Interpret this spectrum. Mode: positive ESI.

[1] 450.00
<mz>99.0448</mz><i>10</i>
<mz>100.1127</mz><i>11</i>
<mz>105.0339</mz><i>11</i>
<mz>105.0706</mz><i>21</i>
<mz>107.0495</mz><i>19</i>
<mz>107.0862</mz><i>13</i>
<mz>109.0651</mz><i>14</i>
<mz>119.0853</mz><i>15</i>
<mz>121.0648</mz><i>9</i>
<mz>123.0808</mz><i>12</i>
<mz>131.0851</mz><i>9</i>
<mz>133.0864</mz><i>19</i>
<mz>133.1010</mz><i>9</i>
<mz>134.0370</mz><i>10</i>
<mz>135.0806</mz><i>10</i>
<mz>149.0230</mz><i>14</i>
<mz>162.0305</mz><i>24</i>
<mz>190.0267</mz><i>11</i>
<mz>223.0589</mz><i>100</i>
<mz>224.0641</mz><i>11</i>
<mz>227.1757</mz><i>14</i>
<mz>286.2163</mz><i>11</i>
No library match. Formula: undetermined. Low-mass fragments fit 119.0853 C9H11+, 109.0651 C7H9O+, 107.0495 C7H7O+. Eluted at 422 s.

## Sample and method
Study organism: Water
Preparation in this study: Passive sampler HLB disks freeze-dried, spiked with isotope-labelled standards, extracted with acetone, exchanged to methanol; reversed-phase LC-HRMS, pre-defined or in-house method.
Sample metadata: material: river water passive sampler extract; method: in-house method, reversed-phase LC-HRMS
Keywords: Network
